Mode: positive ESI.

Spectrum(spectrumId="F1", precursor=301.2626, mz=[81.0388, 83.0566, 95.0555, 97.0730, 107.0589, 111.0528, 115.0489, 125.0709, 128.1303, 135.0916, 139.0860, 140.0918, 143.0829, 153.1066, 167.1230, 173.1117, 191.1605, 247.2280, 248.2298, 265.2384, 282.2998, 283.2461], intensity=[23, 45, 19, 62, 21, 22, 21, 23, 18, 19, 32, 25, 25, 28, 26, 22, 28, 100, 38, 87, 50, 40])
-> By mass alone: 135.0916 C8H11N2+. Eluted at 378 s.

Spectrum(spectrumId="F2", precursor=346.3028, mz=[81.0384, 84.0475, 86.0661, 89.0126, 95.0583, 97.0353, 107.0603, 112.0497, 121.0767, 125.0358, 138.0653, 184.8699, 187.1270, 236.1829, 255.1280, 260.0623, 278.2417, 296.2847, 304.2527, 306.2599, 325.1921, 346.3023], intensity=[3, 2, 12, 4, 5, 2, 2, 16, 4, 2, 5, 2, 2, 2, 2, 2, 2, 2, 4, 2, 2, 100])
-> By mass alone: 112.0497 C4H6N3O+, 107.0603 C6H7N2+. Eluted at 463 s.

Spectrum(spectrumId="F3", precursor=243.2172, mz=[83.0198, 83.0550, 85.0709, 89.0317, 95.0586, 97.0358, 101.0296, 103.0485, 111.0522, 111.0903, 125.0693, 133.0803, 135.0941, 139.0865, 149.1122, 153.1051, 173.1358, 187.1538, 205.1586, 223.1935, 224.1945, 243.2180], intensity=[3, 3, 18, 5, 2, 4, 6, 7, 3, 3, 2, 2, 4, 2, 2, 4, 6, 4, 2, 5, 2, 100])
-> Losses from the precursor: C4H8 to 187.1538. Eluted at 420 s.

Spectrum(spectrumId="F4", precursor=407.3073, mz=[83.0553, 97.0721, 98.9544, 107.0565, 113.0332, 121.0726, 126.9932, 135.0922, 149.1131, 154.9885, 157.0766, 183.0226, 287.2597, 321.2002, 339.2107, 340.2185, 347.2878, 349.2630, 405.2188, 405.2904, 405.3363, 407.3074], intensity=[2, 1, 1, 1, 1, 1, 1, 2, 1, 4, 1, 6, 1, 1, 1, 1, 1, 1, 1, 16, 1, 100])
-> Candidate ion formulas, none certain: C27H39N2O+ (37% of fragment height). Eluted at 451 s.

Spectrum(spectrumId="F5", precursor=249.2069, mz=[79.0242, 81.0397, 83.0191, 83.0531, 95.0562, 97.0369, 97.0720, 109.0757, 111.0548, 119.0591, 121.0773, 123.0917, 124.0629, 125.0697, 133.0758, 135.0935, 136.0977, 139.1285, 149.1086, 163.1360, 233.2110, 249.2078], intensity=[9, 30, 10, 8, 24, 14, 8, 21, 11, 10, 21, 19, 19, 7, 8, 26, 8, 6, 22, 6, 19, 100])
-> By mass alone: 133.0758 C8H9N2+, 123.0917 C7H11N2+, 109.0757 C6H9N2+. Eluted at 340 s.

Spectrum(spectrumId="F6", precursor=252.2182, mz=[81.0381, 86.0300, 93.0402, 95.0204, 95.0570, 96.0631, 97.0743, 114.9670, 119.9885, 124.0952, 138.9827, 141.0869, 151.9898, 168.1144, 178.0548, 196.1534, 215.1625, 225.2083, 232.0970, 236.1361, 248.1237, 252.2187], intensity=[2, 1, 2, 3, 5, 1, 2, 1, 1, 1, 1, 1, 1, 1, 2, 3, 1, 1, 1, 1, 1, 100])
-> Losses from the precursor: C4H8 to 196.1534. Eluted at 374 s.

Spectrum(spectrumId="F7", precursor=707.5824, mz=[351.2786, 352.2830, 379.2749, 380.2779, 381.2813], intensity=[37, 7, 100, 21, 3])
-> Candidate ion formulas, none certain: C38H79N2O9+ (93% of fragment height). Eluted at 448 s.

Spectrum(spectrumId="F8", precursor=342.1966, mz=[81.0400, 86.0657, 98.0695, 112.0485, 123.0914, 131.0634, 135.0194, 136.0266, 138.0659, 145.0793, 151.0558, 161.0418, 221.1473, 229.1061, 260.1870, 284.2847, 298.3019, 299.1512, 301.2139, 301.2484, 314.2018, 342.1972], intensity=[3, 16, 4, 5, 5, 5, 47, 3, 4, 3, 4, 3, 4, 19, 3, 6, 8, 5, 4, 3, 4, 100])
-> By mass alone: 138.0659 C6H8N3O+, 123.0914 C7H11N2+. Eluted at 352 s.

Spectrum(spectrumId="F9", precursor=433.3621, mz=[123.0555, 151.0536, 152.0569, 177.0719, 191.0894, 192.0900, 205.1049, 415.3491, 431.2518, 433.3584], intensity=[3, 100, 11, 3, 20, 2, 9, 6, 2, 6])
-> Candidate ion formulas, none certain: C27H49N2S+ (54% of fragment height). Eluted at 465 s.

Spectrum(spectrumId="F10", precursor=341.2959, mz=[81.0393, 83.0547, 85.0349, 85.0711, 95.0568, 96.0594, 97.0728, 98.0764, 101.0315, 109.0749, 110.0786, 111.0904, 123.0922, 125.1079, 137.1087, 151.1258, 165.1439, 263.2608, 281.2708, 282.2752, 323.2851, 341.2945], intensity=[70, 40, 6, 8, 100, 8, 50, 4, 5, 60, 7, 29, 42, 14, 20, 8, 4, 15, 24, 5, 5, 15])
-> By mass alone: 125.1079 C7H13N2+, 123.0922 C7H11N2+. Eluted at 443 s.

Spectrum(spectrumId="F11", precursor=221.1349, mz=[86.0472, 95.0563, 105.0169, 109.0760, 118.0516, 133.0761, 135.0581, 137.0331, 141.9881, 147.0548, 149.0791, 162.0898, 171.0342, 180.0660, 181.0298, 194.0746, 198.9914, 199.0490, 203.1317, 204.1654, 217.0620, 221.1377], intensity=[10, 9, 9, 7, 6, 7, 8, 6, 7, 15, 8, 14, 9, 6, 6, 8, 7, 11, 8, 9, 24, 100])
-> No confident match or formula. Eluted at 344 s.

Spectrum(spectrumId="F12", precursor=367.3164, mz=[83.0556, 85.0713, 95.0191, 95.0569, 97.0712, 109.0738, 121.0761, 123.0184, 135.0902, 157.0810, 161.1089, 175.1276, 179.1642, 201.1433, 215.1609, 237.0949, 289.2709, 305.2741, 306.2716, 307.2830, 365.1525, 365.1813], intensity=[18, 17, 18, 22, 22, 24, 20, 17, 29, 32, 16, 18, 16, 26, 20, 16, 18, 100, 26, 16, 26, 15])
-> By mass alone: 123.0184 C5H3N2O2+, 121.0761 C7H9N2+. Eluted at 465 s.

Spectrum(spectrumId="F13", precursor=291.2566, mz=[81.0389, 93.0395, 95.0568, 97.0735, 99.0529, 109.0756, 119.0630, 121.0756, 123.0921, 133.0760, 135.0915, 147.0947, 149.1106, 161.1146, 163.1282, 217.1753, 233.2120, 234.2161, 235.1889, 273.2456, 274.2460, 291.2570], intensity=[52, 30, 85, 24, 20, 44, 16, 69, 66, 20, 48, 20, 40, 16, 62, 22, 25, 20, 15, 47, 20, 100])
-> Losses from the precursor: H2O to 273.2456. By mass alone: 123.0921 C7H11N2+. Eluted at 359 s.

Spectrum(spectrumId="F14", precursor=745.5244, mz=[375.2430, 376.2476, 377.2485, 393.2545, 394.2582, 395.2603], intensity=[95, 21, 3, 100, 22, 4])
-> Candidate ion formulas, none certain: C39H73N2O11+ (100% of fragment height). Eluted at 411 s.

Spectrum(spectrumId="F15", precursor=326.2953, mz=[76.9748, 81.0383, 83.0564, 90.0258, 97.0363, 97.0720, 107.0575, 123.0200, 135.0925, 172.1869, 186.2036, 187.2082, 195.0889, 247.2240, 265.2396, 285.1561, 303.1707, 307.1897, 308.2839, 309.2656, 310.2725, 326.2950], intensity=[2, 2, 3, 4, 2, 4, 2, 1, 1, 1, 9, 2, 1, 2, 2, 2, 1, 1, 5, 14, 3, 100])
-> Losses from the precursor: H2O to 308.2839. Eluted at 407 s.

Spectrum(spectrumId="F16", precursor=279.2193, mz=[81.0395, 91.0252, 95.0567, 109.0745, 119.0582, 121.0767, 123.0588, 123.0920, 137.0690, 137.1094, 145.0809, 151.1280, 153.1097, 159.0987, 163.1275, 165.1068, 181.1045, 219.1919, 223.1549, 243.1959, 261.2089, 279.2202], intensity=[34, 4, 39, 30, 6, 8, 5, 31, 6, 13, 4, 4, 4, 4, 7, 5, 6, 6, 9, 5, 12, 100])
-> Losses from the precursor: 2 H2O to 243.1959, C4H8 to 223.1549. By mass alone: 123.0920 C7H11N2+. Eluted at 405 s.

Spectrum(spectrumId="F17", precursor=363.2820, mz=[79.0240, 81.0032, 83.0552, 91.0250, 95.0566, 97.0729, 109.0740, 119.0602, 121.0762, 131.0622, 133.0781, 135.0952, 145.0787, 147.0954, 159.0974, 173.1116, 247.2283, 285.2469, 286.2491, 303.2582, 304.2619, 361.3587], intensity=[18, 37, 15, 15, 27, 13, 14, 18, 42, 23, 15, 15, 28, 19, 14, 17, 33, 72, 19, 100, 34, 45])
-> Losses from the precursor: C2H4O2 to 303.2582. By mass alone: 121.0762 C7H9N2+, 119.0602 C7H7N2+. Eluted at 431 s.

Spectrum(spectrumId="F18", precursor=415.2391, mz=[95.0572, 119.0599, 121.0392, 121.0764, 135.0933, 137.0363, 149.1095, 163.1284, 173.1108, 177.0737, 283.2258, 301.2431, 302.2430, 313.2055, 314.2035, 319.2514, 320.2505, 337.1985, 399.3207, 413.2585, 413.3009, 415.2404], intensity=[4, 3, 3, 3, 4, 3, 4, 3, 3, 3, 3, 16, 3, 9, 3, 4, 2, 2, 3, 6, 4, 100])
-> By mass alone: 121.0764 C7H9N2+, 119.0599 C7H7N2+. Eluted at 352 s.

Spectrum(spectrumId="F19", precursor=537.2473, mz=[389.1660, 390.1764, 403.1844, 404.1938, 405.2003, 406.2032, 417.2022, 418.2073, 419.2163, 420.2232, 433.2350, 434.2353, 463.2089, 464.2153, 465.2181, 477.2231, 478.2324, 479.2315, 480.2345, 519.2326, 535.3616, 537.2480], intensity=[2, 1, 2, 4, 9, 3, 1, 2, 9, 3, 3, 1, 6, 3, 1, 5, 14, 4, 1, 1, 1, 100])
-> Losses from the precursor: C2H4O2 to 477.2231. Candidate ion formulas, none certain: C26H37N2O10+ (88% of fragment height). Eluted at 386 s.

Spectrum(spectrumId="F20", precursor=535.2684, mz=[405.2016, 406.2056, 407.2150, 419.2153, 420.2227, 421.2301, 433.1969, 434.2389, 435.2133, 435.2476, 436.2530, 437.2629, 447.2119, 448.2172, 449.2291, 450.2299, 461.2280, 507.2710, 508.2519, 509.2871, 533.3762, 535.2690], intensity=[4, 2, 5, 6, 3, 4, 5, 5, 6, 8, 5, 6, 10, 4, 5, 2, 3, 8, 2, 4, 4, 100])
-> Losses from the precursor: CO to 507.2710. Eluted at 452 s.

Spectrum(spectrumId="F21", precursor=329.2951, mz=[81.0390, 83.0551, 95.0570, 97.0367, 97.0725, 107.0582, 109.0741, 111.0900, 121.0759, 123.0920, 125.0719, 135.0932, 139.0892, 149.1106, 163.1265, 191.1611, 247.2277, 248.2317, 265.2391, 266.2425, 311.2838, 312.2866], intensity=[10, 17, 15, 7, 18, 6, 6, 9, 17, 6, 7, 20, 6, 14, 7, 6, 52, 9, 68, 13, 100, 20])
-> Losses from the precursor: H2O to 311.2838. By mass alone: 123.0920 C7H11N2+, 121.0759 C7H9N2+. Eluted at 447 s.

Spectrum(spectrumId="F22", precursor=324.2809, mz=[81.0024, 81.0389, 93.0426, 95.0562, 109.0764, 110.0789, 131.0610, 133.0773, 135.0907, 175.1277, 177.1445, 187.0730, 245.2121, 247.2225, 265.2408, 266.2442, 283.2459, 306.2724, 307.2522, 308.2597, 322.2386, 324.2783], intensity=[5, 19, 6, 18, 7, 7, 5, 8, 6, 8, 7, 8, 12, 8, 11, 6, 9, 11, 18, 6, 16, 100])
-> Losses from the precursor: NH3 to 307.2522. By mass alone: 109.0764 C6H9N2+. Eluted at 381 s.

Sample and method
Sample origin: Homo sapiens
Mass spectrometer: maXis
Material: feces on swab
Treatment: storage in 95% ethanol
Study: 20200205 FecalKit LCMS Evaluation
Keywords: fecal, swabs
